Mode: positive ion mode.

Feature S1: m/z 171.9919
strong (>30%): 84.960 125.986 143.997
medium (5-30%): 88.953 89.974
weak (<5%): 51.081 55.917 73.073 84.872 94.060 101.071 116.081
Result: Reads as inorganic or metal-containing ion. Retention 1.1 min.

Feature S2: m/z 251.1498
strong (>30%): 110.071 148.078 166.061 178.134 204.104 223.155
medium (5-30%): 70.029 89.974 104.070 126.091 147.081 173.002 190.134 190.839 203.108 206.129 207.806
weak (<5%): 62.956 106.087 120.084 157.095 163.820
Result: Neutral losses: CO to 223.155, CH3NO to 206.129. Fragments with one fitting formula: 110.071 C5H8N3+, 104.070 C4H10NO2+, 70.029 C3H4NO+. Possible markers: 110.071 (histidine immonium). Retention 1.8 min.

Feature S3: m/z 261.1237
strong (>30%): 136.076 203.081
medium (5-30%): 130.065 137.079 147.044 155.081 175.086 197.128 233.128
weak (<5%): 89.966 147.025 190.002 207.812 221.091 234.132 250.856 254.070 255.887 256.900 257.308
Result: Likely formula C14H16N2O3 ([M+H]+, ion C14H17N2O3+). A better scan would help confirm this. Retention 3.9 min.
Assigned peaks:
130.065 = C9H8N+ loss of C5H9NO3
136.076 = C8H10NO+ loss of C6H7NO2
147.044 = C9H7O2+ loss of C5H10N2O
155.081 = C7H11N2O2+ loss of C7H6O
175.086 = C10H11N2O+ loss of C4H6O2
203.081 = C11H11N2O2+ loss of C3H6O
233.128 = C13H17N2O2+ loss of CO
Chance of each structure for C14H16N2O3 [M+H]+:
cyclo(tyrosyl-prolyl), O=C1NC(Cc2ccc(O)cc2)C(=O)N2CCCC12, p=0.20
other, p=0.80

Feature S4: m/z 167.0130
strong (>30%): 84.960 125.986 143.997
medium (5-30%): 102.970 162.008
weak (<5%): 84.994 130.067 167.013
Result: Reads as inorganic or metal-containing ion. Retention 1.1 min.

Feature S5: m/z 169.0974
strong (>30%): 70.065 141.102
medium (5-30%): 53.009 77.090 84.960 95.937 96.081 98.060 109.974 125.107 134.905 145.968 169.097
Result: Tentatively Cyclo(-Ala-Pro), CC1N=C(O)C2CCCN2C1=O (C8H12N2O2, [M+H]+). Likely class: Carboxylic acids and derivatives. Retention 1.3 min.
Assigned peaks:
70.065 = C4H8N+ loss of C4H5NO2
96.081 = C6H10N+ loss of C2H3NO2
98.060 = C5H8NO+ loss of C3H5NO
125.107 = C7H13N2+ loss of CO2
141.102 = C7H13N2O+ loss of CO
169.097 = C8H13N2O2+ precursor
Chance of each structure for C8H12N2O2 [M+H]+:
Cyclo(-Ala-Pro), CC1N=C(O)C2CCCN2C1=O, p=0.66
CC1C(=O)NC(=O)C2CCCN12, p=0.03
other, p=0.31

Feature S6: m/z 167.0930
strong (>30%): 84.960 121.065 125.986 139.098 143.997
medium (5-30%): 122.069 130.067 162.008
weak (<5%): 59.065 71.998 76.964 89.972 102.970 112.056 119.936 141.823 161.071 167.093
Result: Tentative composition C7H11N4O+. The call may need more than this one scan. Much of the strong signal is not assigned to this ion. Retention 1.2 min.

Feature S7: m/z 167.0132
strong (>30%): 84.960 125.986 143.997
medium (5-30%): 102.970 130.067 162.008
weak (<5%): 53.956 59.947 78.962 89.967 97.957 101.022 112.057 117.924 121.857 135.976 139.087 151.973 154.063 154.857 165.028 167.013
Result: Reads as inorganic or metal-containing ion. Retention 3.8 min.

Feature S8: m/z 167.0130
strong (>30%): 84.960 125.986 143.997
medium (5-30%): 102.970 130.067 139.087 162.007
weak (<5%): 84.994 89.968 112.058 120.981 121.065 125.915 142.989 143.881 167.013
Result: Reads as inorganic or metal-containing ion. Retention 3.0 min.

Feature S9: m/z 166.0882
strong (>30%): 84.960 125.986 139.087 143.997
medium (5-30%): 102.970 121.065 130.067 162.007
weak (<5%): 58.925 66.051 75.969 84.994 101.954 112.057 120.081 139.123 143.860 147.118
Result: Fragments with one fitting formula: 121.065 C8H9O+. Retention 2.4 min.

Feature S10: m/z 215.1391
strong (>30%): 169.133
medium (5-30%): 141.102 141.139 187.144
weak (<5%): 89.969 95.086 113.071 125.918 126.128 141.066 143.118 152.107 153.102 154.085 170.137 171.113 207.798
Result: Tentative composition C10H19N2O3+. Retention 2.9 min.
Assigned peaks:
141.102 = C7H13N2O+ loss of C3H6O2
141.139 = C8H17N2+ loss of C2H2O3
153.102 = C8H13N2O+ loss of C2H6O2
169.133 = C9H17N2O+ loss of CH2O2
187.144 = C9H19N2O2+ loss of CO
Chance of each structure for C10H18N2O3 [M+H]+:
Dethiobiotin, CC1NC(=O)NC1CCCCCC(=O)O, p=0.08
3-butan-2-yl-6-(1-hydroxyethyl)piperazine-2,5-dione, CCC(C)C1NC(=O)C(C(C)O)NC1=O (in silico), p=0.06
CC(C)CC1NC(=O)C(C(C)O)NC1=O, p=0.04
other, p=0.82

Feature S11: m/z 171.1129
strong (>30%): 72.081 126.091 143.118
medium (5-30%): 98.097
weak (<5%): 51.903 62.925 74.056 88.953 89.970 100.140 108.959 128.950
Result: Likely formula C8H14N2O2 ([M+H]+, ion C8H15N2O2+). Likely class: Carboxylic acids and derivatives. Retention 3.0 min.
Assigned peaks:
72.081 = C4H10N+ loss of C4H5NO2
98.097 = C6H12N+ loss of C2H3NO2
126.091 = C7H12NO+ loss of CH3NO
143.118 = C7H15N2O+ loss of CO
Chance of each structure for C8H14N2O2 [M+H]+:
2-methyl-5-propan-2-yl-2,5-dihydropyrazine-3,6-diol, CC1N=C(O)C(C(C)C)N=C1O, p=0.43
3-ethyl-3,6-dimethylpiperazine-2,5-dione, CCC1(C)NC(=O)C(C)NC1=O, p=0.05
other, p=0.52

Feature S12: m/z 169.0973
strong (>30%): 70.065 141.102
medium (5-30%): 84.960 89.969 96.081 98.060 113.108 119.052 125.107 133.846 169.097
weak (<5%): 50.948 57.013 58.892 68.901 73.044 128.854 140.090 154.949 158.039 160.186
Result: Tentatively Cyclo(-Ala-Pro), CC1N=C(O)C2CCCN2C1=O (C8H12N2O2, [M+H]+). Likely class: Carboxylic acids and derivatives. Retention 2.2 min.
Assigned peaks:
70.065 = C4H8N+ loss of C4H5NO2
96.081 = C6H10N+ loss of C2H3NO2
98.060 = C5H8NO+ loss of C3H5NO
113.108 = C6H13N2+ loss of C2O2
125.107 = C7H13N2+ loss of CO2
141.102 = C7H13N2O+ loss of CO
169.097 = C8H13N2O2+ precursor
Chance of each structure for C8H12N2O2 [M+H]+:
Cyclo(-Ala-Pro), CC1N=C(O)C2CCCN2C1=O, p=0.66
CC1C(=O)NC(=O)C2CCCN12, p=0.03
other, p=0.31

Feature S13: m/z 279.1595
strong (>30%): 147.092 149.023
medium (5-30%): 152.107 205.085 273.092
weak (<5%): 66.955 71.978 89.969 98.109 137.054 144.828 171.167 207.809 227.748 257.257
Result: [M+H]+ of C16H22O4; a weak lead is Dibutyl phthalate, CCCCOC(=O)c1ccccc1C(=O)OCCCC or something close to it. Likely class: Benzene and substituted derivatives. Retention 2.3 min.
Assigned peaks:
149.023 = C8H5O3+ loss of C8H18O
Chance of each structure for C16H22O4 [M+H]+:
Dibutyl phthalate, CCCCOC(=O)c1ccccc1C(=O)OCCCC, p=0.34
Butyl isobutyl phthalate, CCCCOC(=O)c1ccccc1C(=O)OCC(C)C, p=0.05
other, p=0.61

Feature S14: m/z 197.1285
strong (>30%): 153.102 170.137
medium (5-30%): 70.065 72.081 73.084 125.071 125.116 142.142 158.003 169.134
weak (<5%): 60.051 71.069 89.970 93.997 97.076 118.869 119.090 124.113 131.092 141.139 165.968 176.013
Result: Tentative composition C10H17N2O2+. Much of the strong signal is not assigned to this ion. Retention 4.4 min.

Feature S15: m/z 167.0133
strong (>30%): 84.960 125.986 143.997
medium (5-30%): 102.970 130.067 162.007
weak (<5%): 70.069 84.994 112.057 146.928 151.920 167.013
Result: Reads as inorganic or metal-containing ion. Retention 0.3 min.

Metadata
Sample origin: Pseudonocardia
Preparation in this study: Bacterial isolates cultured, extracted, and analysed by LC-MS on a Thermo Exactive mass spectrometer with Dionex UltiMate 3000 U-HPLC.
This injection: strain: KRD164
Project: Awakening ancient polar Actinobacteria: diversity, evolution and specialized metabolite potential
